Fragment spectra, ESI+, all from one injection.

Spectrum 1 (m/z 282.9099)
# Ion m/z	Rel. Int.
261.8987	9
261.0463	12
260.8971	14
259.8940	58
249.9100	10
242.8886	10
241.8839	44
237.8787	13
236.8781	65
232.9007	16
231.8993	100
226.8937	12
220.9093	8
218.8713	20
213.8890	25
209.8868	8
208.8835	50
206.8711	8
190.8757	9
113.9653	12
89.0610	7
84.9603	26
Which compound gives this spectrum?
Reads as inorganic or metal-containing ion. Retention time: 476 s.

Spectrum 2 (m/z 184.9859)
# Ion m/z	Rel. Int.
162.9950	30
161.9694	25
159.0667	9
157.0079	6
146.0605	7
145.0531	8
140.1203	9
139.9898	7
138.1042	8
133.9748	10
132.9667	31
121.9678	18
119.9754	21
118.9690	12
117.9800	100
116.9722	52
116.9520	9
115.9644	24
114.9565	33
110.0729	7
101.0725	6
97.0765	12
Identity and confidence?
Reads as inorganic or metal-containing ion. Retention time: 463 s.

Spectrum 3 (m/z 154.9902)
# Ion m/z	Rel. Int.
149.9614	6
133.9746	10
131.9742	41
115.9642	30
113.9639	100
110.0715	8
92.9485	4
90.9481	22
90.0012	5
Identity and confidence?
Reads as inorganic or metal-containing ion. Retention time: 469 s.

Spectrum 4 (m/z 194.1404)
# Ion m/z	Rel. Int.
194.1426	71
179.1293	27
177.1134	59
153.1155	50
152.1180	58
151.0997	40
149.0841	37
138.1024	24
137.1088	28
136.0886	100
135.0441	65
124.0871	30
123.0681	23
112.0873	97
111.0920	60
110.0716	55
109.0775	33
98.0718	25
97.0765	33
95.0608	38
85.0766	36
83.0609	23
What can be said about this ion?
Mass differences fit NH3 to 177.1134. Small ions: 152.1180 C8H14N3+, 138.1024 C7H12N3+, 111.0920 C6H11N2+, 97.0765 C5H9N2+, 95.0608 C5H7N2+, 85.0766 C4H9N2+, 83.0609 C4H7N2+. No formula scored well. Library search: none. Retention time: 464 s.

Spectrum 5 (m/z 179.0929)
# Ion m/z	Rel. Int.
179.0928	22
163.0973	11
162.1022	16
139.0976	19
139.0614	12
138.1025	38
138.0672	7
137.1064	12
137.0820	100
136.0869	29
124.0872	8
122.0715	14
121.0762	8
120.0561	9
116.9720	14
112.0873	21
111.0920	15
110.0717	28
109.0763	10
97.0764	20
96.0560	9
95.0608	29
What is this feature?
Ion C8H11N4O+, likely [M+H]+ of C8H10N4O; structure open. Retention time: 458 s.
Annotated peaks: 179.0928 = precursor | 139.0614 = C5H7N4O+ | 138.0672 = C6H8N3O+ | 137.0820 = C6H9N4+ | 136.0869 = C7H10N3+ | 124.0872 = C6H10N3+ | 122.0715 = C6H8N3+ | 121.0762 = C7H9N2+ | 120.0561 = C6H6N3+ | 112.0873 = C5H10N3+ | 111.0920 = C6H11N2+ | 110.0717 = C5H8N3+ | 109.0763 = C6H9N2+ | 97.0764 = C5H9N2+ | 96.0560 = C4H6N3+ | 95.0608 = C5H7N2+

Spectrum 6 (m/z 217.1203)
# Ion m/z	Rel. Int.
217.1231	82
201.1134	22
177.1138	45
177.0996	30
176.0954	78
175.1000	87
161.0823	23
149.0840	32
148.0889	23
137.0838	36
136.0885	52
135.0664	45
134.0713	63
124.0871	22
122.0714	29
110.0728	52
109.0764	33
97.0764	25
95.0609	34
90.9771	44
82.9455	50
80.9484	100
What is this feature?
Small ions: 161.0823 C8H9N4+, 134.0713 C7H8N3+, 109.0764 C6H9N2+, 97.0764 C5H9N2+, 95.0609 C5H7N2+. No formula scored well. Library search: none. Retention time: 453 s.

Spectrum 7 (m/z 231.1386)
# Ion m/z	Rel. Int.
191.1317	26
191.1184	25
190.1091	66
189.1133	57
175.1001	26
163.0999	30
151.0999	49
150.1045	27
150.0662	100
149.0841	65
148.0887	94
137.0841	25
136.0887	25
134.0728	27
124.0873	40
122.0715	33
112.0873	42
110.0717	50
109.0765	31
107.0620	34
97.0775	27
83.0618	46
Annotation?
Small ions: 109.0765 C6H9N2+. No formula scored well. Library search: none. Retention time: 459 s.

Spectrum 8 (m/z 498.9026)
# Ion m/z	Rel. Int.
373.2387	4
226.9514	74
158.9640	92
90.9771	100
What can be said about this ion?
Likely salt cluster ion: C7H3O10F6Na6+. Retention time: 457 s.

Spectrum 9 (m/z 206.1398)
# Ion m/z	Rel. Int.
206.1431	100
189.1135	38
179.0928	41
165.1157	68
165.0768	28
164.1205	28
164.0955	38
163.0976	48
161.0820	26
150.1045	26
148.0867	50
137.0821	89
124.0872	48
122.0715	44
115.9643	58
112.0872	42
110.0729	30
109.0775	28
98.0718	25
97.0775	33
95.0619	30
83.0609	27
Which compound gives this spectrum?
Mass differences fit NH3 to 189.1135, C2H7N to 161.0820. Small ions: 148.0867 C8H10N3+, 83.0609 C4H7N2+. No formula scored well. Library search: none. Retention time: 457 s.

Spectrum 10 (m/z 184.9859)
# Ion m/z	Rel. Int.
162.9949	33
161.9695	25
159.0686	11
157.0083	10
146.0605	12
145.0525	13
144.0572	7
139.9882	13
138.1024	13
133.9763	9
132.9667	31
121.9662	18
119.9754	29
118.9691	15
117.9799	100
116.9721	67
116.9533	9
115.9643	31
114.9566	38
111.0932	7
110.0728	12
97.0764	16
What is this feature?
Reads as inorganic or metal-containing ion. Retention time: 456 s.

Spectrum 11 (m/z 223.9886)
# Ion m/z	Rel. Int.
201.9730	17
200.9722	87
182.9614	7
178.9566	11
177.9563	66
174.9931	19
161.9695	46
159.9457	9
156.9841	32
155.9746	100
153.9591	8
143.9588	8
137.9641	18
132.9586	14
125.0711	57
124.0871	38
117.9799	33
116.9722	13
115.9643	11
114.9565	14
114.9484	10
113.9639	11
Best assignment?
Reads as inorganic or metal-containing ion. Retention time: 468 s.

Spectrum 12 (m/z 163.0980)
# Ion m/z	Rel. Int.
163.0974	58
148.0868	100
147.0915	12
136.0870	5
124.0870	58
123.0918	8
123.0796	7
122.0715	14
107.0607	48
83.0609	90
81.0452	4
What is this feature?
The ion is C8H11N4+. Retention time: 465 s.
Annotated peaks: 163.0974 = precursor | 136.0870 = C7H10N3+ | 124.0870 = C6H10N3+ | 123.0918 = C7H11N2+ | 122.0715 = C6H8N3+ | 107.0607 = C6H7N2+ | 83.0609 = C4H7N2+ | 81.0452 = C4H5N2+

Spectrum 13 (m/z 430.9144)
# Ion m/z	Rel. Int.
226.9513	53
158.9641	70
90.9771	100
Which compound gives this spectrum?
Likely salt cluster ion: C6H6O12Na7+. Retention time: 464 s.

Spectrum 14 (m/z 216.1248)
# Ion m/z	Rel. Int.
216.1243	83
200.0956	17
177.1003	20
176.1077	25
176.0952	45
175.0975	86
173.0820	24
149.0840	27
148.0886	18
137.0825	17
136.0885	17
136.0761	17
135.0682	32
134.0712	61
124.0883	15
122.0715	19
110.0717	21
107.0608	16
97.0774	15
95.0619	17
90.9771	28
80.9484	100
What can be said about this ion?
Tentative composition C11H14N5+. Another ion of the same compound would help confirm this. Retention time: 455 s.

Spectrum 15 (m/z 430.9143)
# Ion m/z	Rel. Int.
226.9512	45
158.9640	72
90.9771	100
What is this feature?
Likely salt cluster ion: C6H6O12Na7+. Retention time: 459 s.

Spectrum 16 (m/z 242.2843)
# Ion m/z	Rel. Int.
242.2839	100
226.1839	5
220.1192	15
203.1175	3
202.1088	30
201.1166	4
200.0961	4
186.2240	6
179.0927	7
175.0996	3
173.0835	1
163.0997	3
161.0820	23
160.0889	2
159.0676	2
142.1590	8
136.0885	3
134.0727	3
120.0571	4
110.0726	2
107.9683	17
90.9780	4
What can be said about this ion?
Tentative composition C16H36N+. Retention time: 459 s.

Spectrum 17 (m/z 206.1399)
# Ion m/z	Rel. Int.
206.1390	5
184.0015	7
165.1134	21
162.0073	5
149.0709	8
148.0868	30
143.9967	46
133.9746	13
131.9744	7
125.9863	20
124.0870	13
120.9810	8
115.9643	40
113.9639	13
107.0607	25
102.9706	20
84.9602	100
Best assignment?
The ion is C10H16N5+. A better scan would help confirm this. Much of the strong signal is not assigned to this ion. Retention time: 475 s.

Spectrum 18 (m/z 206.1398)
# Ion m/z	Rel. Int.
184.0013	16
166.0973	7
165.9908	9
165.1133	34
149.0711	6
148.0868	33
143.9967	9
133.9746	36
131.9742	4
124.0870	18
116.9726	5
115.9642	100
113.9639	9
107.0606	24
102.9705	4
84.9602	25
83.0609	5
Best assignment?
The ion is C10H16N5+. A better scan would help confirm this. Much of the strong signal is not assigned to this ion. Retention time: 470 s.

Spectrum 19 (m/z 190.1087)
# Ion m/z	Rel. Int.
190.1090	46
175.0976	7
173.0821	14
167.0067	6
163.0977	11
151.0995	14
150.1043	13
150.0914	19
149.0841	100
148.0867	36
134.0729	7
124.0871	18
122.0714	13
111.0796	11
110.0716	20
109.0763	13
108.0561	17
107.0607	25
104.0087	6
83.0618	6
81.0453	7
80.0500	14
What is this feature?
The ion is C9H12N5+. Retention time: 463 s.
Annotated peaks: 190.1090 = precursor | 173.0821 = C9H9N4+ | 163.0977 = C8H11N4+ | 148.0867 = C8H10N3+ | 124.0871 = C6H10N3+ | 122.0714 = C6H8N3+ | 110.0716 = C5H8N3+ | 109.0763 = C6H9N2+ | 108.0561 = C5H6N3+ | 107.0607 = C6H7N2+ | 81.0453 = C4H5N2+ | 80.0500 = C5H6N+

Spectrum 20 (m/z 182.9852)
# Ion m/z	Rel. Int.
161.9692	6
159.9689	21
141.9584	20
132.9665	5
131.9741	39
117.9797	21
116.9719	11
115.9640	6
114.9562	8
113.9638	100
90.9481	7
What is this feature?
Reads as inorganic or metal-containing ion. Retention time: 470 s.

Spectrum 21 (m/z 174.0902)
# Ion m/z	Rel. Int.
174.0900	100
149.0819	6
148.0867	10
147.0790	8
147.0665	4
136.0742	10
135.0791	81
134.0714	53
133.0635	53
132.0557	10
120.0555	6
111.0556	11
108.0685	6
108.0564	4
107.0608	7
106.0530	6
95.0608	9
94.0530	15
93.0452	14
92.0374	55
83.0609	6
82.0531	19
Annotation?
Mass differences fit HCN to 147.0790. Small ions: 134.0714 C7H8N3+, 132.0557 C7H6N3+, 120.0555 C6H6N3+, 107.0608 C6H7N2+. No formula scored well. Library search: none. Retention time: 463 s.

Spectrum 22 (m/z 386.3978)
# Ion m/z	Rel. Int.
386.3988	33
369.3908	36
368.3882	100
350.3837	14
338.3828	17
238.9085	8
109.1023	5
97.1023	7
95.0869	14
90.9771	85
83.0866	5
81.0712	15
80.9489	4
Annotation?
Tentative composition C24H52NO2+. Retention time: 468 s.

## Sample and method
Sample origin: Homo sapiens
MS platform: Q Exactive
Preparation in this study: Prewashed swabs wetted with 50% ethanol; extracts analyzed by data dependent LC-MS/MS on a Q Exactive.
Extract: 50% ethanol swab
Material: skin and surface swab
Study: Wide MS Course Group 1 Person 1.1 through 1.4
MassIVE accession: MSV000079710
